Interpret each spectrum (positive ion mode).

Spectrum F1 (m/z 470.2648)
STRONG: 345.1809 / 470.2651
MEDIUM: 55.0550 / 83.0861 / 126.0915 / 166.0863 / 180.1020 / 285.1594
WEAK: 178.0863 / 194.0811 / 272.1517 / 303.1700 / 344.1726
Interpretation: Best ion formula, uncertain: C26H36N3O5+. Possibly formed in the source. Observed at 194 s.
Annotated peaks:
- 55.0550 C4H7+
- 83.0861 C6H11+
- 126.0915 C7H12NO+
- 166.0863 C9H12NO2+
- 180.1020 C10H14NO2+
- 345.1809 C19H25N2O4+
- 470.2651 precursor

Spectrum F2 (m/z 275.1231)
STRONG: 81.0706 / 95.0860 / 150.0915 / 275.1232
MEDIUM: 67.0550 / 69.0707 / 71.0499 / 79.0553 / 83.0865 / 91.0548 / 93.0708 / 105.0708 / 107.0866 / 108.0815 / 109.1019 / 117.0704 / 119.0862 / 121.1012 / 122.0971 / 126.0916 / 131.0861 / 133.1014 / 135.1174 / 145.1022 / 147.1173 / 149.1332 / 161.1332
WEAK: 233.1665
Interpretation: Candidate ion formulas, none certain: C11H19N2O6+, score 0.11. Low-mass fragments fit 161.1332 C12H17+, 150.0915 C9H12NO+, 149.1332 C11H17+, 147.1173 C11H15+, 135.1174 C10H15+, 133.1014 C10H13+, 131.0861 C10H11+, 126.0916 C7H12NO+, 122.0971 C8H12N+, 121.1012 C9H13+, 119.0862 C9H11+, 117.0704 C9H9+, 109.1019 C8H13+, 108.0815 C7H10N+, 95.0860 C7H11+, 91.0548 C7H7+, 81.0706 C6H9+, 71.0499 C4H7O+. Observed at 233 s.

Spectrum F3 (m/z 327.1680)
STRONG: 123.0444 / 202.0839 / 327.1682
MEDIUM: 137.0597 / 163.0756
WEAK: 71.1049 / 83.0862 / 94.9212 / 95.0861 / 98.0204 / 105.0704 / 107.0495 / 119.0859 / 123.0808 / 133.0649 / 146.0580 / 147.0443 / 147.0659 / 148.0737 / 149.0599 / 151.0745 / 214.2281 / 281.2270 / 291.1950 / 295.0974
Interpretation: Best ion formula, uncertain: C17H24N2NaO3+. Observed at 209 s.
Annotated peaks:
- 83.0862 C6H11+
- 105.0704 C8H9+
- 107.0495 C7H7O+
- 123.0444 C7H7O2+
- 123.0808 C8H11O+
- 133.0649 C9H9O+
- 137.0597 C8H9O2+
- 147.0443 C9H7O2+
- 148.0737 C7H11NNaO+
- 149.0599 C9H9O2+
- 163.0756 C10H11O2+
- 202.0839 C10H13NNaO2+
- 327.1682 precursor

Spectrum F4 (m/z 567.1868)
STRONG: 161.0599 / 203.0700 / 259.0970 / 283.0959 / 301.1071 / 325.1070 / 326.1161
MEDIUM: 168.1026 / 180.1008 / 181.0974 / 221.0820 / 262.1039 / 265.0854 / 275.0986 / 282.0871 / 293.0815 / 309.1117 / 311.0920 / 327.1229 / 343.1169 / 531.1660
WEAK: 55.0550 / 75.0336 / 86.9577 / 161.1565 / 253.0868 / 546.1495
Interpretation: Best ion formula, uncertain: C30H31O11+. Observed at 213 s.
Annotated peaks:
- 161.0599 C10H9O2+
- 203.0700 C12H11O3+
- 221.0820 C12H13O4+
- 259.0970 C15H15O4+
- 275.0986 C8H19O10+
- 293.0815 C18H13O4+
- 301.1071 C17H17O5+
- 311.0920 C18H15O5+
- 325.1070 C19H17O5+
- 326.1161 C19H18O5+•
- 327.1229 C19H19O5+
- 531.1660 C30H27O9+ loss of 2 H2O

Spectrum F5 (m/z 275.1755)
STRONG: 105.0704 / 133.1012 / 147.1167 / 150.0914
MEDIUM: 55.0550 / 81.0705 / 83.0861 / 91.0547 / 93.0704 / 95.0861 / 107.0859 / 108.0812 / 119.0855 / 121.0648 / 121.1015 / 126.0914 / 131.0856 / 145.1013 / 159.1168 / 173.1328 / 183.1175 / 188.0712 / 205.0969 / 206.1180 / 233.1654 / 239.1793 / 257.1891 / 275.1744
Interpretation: Best ion formula, uncertain: C16H23N2O2+. A better scan would help confirm this. Observed at 197 s.
Annotated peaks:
- 55.0550 C4H7+
- 81.0705 C6H9+
- 83.0861 C6H11+
- 91.0547 C7H7+
- 93.0704 C7H9+
- 95.0861 C7H11+
- 105.0704 C8H9+
- 107.0859 C8H11+
- 108.0812 C7H10N+
- 119.0855 C9H11+
- 121.0648 C8H9O+
- 121.1015 C9H13+
- 126.0914 C7H12NO+
- 131.0856 C10H11+
- 133.1012 C10H13+
- 145.1013 C11H13+
- 147.1167 C11H15+
- 150.0914 C9H12NO+
- 159.1168 C12H15+
- 173.1328 C13H17+
- 183.1175 C14H15+ loss of C2H8N2O2
- 188.0712 C11H10NO2+ loss of C5H13N
- 205.0969 C11H13N2O2+ loss of C5H10
- 206.1180 C12H16NO2+ loss of C4H7N
- 233.1654 C14H21N2O+ loss of C2H2O
- 275.1744 precursor

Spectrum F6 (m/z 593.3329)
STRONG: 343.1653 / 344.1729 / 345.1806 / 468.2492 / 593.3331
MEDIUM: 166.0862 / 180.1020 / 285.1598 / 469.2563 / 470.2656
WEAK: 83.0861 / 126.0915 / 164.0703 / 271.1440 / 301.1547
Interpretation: Likely formula C33H44N4O6 ([M+H]+, ion C33H45N4O6+). Likely class: Tetrapyrroles and derivatives. Observed at 201 s.
Annotated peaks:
- 166.0862 C9H12NO2+
- 180.1020 C10H14NO2+
- 271.1440 C16H19N2O2+
- 285.1598 C17H21N2O2+
- 343.1653 C19H23N2O4+
- 344.1729 C19H24N2O4+•
- 345.1806 C19H25N2O4+
- 468.2492 C26H34N3O5+
- 470.2656 C26H36N3O5+
- 593.3331 precursor
Chance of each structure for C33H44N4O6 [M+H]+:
- CCC1=C(C)C(Cc2[nH]c(C=C3N=C(CC4NC(=O)C(C)C4CC)C(C)=C3CCC(=O)O)c(CCC(=O)O)c2C)NC1=O (in silico) 16%
- none of these 84%

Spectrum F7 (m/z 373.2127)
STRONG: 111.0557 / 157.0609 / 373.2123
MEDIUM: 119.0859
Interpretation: Best ion formula, uncertain: C21H29N2O4+. Another ion of the same compound would help confirm this. Observed at 204 s.
Annotated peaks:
- 111.0557 C5H7N2O+
- 119.0859 C9H11+
- 157.0609 C6H9N2O3+
- 373.2123 precursor

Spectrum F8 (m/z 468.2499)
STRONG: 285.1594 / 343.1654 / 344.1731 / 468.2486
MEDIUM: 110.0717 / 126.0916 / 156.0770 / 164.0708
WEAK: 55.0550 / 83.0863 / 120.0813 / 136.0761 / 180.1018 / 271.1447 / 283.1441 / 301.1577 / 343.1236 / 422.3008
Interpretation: Best ion formula, uncertain: C26H34N3O5+. The call may need more than this one scan. Observed at 202 s.
Annotated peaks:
- 83.0863 C6H11+
- 110.0717 C5H8N3+
- 126.0916 C7H12NO+
- 156.0770 C6H10N3O2+
- 164.0708 C9H10NO2+
- 343.1654 C19H23N2O4+
- 344.1731 C19H24N2O4+•
- 468.2486 precursor

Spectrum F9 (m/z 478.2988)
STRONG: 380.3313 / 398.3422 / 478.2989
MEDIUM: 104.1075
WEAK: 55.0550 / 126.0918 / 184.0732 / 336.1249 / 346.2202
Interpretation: Best ion formula, uncertain: C27H44NO4S+. Observed at 220 s.
Annotated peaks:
- 104.1075 C5H14NO+
- 380.3313 C27H42N+ loss of H2O4S
- 398.3422 C27H44NO+ loss of SO3
- 478.2989 precursor

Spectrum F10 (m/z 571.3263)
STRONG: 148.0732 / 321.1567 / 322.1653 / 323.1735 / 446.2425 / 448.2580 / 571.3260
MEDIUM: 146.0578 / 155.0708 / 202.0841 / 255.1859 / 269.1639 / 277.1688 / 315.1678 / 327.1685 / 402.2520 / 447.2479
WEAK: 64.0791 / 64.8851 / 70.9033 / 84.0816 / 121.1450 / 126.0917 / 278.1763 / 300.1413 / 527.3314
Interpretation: Best ion formula, uncertain: C32H44N4NaO4+. Observed at 224 s.
Annotated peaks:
- 84.0816 C5H10N+
- 126.0917 C7H12NO+
- 146.0578 C7H9NNaO+
- 148.0732 C7H11NNaO+
- 155.0708 C8H11O3+
- 202.0841 C10H13NNaO2+
- 255.1859 C17H23N2+
- 269.1639 C15H22N2NaO+
- 277.1688 C17H22N2Na+
- 278.1763 C16H24NO3+
- 315.1678 C16H24N2NaO3+
- 321.1567 C15H21N4O4+
- 323.1735 C18H24N2NaO2+
- 327.1685 C17H24N2NaO3+
- 402.2520 C24H33N3NaO+
- 446.2425 C25H33N3NaO3+
- 448.2580 C25H35N3NaO3+
- 571.3260 precursor

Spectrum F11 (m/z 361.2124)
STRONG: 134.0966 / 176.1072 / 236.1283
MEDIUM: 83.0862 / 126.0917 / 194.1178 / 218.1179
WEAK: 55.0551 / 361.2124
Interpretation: Candidate ion formulas, none certain: C20H29N2O4+, score 0.89. If right, neutral C20H28N2O4, [M+H]+. If C20H29N2O4+: main product ions: 236.1283 C13H18NO3+, 218.1179 C13H16NO2+, 194.1178 C11H16NO2+, 176.1072 C11H14NO+, 134.0966 C9H12N+, 126.0917 C7H12NO+, 83.0862 C6H11+, 55.0551 C4H7+. Observed at 214 s.

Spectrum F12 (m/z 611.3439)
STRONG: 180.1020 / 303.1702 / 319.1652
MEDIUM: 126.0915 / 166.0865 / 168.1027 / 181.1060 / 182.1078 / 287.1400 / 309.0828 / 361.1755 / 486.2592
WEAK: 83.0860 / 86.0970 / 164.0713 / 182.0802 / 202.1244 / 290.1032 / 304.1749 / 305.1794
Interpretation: Likely formula C33H46N4O7 ([M+H]+, ion C33H47N4O7+). Likely class: Tetrapyrroles and derivatives. Observed at 215 s.
Annotated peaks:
- 86.0970 C5H12N+
- 126.0915 C7H12NO+
- 166.0865 C9H12NO2+
- 168.1027 C9H14NO2+
- 180.1020 C10H14NO2+
- 287.1400 C16H19N2O3+
- 290.1032 C15H16NO5+
- 303.1702 C17H23N2O3+
- 309.0828 C12H13N4O6+
- 319.1652 C17H23N2O4+
- 361.1755 C19H25N2O5+

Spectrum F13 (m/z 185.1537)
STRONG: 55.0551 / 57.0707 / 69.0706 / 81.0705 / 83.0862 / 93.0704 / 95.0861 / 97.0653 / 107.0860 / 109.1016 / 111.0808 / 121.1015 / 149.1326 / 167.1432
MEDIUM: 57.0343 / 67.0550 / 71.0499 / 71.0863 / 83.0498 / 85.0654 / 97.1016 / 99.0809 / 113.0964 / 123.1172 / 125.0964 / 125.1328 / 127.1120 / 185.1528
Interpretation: [M+H]+ of C11H20O2; probably delta-Undecalactone, CCCCCCC1CCCC(=O)O1 or a near isomer. Observed at 232 s.
Annotated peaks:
- 55.0551 C4H7+
- 57.0343 C3H5O+
- 57.0707 C4H9+
- 67.0550 C5H7+
- 69.0706 C5H9+
- 71.0499 C4H7O+
- 71.0863 C5H11+
- 81.0705 C6H9+
- 83.0498 C5H7O+
- 83.0862 C6H11+
- 85.0654 C5H9O+
- 93.0704 C7H9+ loss of C4H12O2
- 95.0861 C7H11+ loss of C4H10O2
- 97.0653 C6H9O+ loss of C5H12O
- 97.1016 C7H13+ loss of C4H8O2
- 99.0809 C6H11O+ loss of C5H10O
- 107.0860 C8H11+ loss of C3H10O2
- 109.1016 C8H13+ loss of C3H8O2
- 111.0808 C7H11O+ loss of C4H10O
- 113.0964 C7H13O+ loss of C4H8O
- 121.1015 C9H13+ loss of C2H8O2
- 123.1172 C9H15+ loss of C2H6O2
- 125.0964 C8H13O+ loss of C3H8O
- 125.1328 C9H17+ loss of C2H4O2
- 127.1120 C8H15O+ loss of C3H6O
- 149.1326 C11H17+ loss of 2 H2O
- 167.1432 C11H19O+ loss of H2O
- 185.1528 precursor
Chance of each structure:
- delta-Undecalactone, CCCCCCC1CCCC(=O)O1 as [M+H]+ 16%
- 11-hydroxyundecanoic acid, O=C(O)CCCCCCCCCCO as [M+H-H2O]+ 6%
- CCCCCCC1(C)CCC(=O)O1 as [M+H]+ 4%
- none of these 74%

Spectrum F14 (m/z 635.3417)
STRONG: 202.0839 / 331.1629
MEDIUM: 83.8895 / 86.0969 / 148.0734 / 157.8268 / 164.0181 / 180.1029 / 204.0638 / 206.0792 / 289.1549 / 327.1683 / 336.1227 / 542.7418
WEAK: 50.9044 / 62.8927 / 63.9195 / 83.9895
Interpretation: Likely formula C33H48N4O7 ([M+Na]+, ion C33H48N4NaO7+). A better scan would help confirm this. Observed at 225 s.
Annotated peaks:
- 86.0969 C5H12N+
- 148.0734 C7H11NNaO+
- 180.1029 C10H14NO2+
- 202.0839 C10H13NNaO2+
- 204.0638 C9H11NNaO3+
- 206.0792 C9H13NNaO3+
- 289.1549 C16H21N2O3+

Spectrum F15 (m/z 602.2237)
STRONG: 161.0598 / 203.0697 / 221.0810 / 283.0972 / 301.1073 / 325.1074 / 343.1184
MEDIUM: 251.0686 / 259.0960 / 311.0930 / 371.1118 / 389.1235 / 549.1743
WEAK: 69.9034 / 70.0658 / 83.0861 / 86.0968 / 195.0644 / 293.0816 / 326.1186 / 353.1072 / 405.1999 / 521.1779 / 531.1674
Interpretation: Likely formula C30H32O12 ([M+NH4]+, ion C30H36NO12+). Observed at 214 s.
Annotated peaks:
- 83.0861 C6H11+
- 161.0598 C10H9O2+
- 221.0810 C12H13O4+
- 283.0972 C17H15O4+
- 293.0816 C18H13O4+
- 301.1073 C17H17O5+
- 311.0930 C18H15O5+
- 325.1074 C19H17O5+
- 343.1184 C19H19O6+
- 389.1235 C20H21O8+
- 531.1674 C30H27O9+ loss of H9NO3

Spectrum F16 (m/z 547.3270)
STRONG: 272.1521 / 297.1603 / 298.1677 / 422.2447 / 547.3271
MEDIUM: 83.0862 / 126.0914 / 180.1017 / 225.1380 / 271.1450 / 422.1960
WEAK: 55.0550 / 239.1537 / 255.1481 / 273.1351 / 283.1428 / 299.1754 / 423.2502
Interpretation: Low-mass fragments fit 126.0914 C7H12NO+, 83.0862 C6H11+. Observed at 215 s.

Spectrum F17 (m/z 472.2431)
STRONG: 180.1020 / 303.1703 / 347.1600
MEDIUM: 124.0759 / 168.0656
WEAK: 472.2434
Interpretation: Candidate ion formulas, none certain: C21H40NNaO7P+, score 0.18. Low-mass fragments fit 168.0656 C8H10NO3+, 124.0759 C7H10NO+. Observed at 200 s.

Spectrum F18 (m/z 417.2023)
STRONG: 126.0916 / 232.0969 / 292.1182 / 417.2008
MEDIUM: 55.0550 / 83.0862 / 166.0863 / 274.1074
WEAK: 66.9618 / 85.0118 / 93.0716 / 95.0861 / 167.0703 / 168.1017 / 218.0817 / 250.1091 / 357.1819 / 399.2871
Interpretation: Candidate ion formulas, none certain: C22H29N2O6+, score 0.70. If right, neutral C22H28N2O6, [M+H]+. If C22H29N2O6+: peaks explained: 357.1819 C20H25N2O4+, 292.1182 C15H18NO5+, 274.1074 C15H16NO4+, 250.1091 C13H16NO4+, 232.0969 C13H14NO3+, 218.0817 C12H12NO3+, 168.1017 C9H14NO2+, 167.0703 C9H11O3+, 166.0863 C9H12NO2+, 126.0916 C7H12NO+, 83.0862 C6H11+, 55.0550 C4H7+. Observed at 212 s.

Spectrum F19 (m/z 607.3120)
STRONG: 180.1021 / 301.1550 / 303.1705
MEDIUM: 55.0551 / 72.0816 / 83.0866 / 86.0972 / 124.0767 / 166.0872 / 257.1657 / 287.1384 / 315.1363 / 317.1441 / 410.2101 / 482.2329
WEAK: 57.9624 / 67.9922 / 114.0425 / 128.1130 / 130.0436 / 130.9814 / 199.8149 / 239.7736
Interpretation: Likely formula C33H42N4O7 ([M+H]+, ion C33H43N4O7+). Likely class: Tetrapyrroles and derivatives. Observed at 210 s.
Annotated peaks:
- 55.0551 C4H7+
- 72.0816 C4H10N+
- 83.0866 C6H11+
- 86.0972 C5H12N+
- 124.0767 C7H10NO+
- 166.0872 C9H12NO2+
- 180.1021 C10H14NO2+
- 257.1657 C16H21N2O+
- 301.1550 C17H21N2O3+
- 303.1705 C17H23N2O3+
- 482.2329 C31H32NO4+

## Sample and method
Organism or sample type: Homo sapiens
Instrument: Q Exactive
Material: feces
Extract: methanol-water (1:1)
Treatment: anti-inflammatory diet
Method: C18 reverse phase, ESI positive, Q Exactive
Clinical group: rheumatoid arthritis
Time: visit T3
Dataset: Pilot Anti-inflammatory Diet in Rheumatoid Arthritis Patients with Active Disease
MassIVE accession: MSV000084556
